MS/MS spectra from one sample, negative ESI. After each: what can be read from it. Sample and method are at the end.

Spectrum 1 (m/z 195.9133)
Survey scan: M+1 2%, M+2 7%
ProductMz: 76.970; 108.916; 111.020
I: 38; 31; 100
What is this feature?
Tentative composition C5HCl3NO-. Much of the strong signal is not assigned to this ion. Eluted at 0.6 min. Collision energy 15.

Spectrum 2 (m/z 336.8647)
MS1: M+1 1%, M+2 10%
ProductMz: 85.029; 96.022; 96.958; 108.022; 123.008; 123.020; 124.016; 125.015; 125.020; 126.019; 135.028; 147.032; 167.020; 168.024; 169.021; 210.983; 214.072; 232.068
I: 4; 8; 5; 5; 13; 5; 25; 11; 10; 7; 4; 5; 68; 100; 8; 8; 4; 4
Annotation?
Likely inorganic or metal-containing ion. A better scan would help confirm this. Eluted at 0.8 min. Collision energy 15.

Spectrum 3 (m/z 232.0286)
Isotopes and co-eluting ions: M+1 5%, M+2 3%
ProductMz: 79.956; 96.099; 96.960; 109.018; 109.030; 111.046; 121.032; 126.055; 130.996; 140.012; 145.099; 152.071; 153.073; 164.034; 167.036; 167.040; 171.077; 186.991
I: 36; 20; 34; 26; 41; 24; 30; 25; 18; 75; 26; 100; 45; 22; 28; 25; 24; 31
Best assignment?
Ion C8H10NO5S-, likely [M-H]- of C8H11NO5S; structure open. A better scan would help confirm this. Eluted at 1.5 min. Collision energy 15.
Chance of each structure for C8H11NO5S [M-H]-: 0.09 dopamine 3-O-sulfate, NCCc1ccc(O)c(OS(=O)(=O)O)c1; 0.08 dopamine 4-O-sulfate, NCCc1ccc(OS(=O)(=O)O)c(O)c1; 0.83 not listed
Peaks: m/z 167.036 C8H7O4- loss of H3NOS; m/z 152.071 C8H10NO2- loss of SO3; m/z 126.055 C6H8NO2-; m/z 111.046 C6H7O2-; m/z 109.030 C6H5O2-; m/z 96.960 HO4S-

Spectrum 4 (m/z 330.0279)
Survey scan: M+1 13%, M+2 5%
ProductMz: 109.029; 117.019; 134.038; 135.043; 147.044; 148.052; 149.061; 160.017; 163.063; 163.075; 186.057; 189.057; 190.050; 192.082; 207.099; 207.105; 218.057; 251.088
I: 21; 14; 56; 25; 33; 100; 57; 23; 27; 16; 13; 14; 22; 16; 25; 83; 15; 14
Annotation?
Ion C12H12NO8S-, likely [M-H]- of C12H13NO8S; structure open. Class: Carboxylic acids and derivatives. A better scan would help confirm this. Eluted at 2.1 min. Collision energy 15.
Peaks: m/z 190.050 C10H8NO3-; m/z 189.057 C11H9O3-; m/z 186.057 C11H8NO2-; m/z 149.061 C9H9O2-; m/z 147.044 C9H7O2-; m/z 117.019 C4H5O4-; m/z 109.029 C6H5O2-

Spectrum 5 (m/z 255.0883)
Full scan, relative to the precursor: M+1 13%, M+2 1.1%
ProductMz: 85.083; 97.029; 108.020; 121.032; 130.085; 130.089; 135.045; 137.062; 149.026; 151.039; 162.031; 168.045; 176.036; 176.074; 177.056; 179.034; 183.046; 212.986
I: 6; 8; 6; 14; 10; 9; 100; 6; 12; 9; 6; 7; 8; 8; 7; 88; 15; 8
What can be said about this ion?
Tentative composition C12H15O6-. Eluted at 2.3 min. Collision energy 15.
Peaks: m/z 183.046 C12H7O2- loss of H8O4; m/z 179.034 C9H7O4- loss of C3H8O2; m/z 177.056 C10H9O3- loss of C2H6O3; m/z 151.039 C8H7O3-; m/z 137.062 C8H9O2-; m/z 135.045 C8H7O2-; m/z 97.029 C5H5O2-

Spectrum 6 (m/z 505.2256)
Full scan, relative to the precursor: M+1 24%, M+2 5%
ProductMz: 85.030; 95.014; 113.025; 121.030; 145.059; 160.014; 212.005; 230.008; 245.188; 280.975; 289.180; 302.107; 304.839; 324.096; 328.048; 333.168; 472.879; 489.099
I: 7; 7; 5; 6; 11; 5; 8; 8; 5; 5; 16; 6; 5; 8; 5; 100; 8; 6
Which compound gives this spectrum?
No confident match or formula. Eluted at 2.5 min. Collision energy 15.

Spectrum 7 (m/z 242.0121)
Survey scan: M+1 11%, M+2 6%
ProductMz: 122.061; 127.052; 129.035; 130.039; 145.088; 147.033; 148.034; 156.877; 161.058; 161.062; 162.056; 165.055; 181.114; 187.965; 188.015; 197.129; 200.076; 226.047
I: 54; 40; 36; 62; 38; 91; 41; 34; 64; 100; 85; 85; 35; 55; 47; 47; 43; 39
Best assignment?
Composition C9H8NO5S-; not identified further. A better scan would help confirm this. Much of the strong signal is not assigned to this ion. Eluted at 2.6 min. Collision energy 15.

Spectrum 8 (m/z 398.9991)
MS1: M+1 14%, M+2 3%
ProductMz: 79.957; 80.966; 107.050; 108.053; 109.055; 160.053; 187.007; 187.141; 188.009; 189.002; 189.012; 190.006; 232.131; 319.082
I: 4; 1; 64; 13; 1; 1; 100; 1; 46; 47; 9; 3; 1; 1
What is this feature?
Candidate ion formulas, none certain: C10H11N2O13S-, score 0.19. Eluted at 2.9 min. Collision energy 15.

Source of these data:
MS platform: Waters SYNAPT G2-S
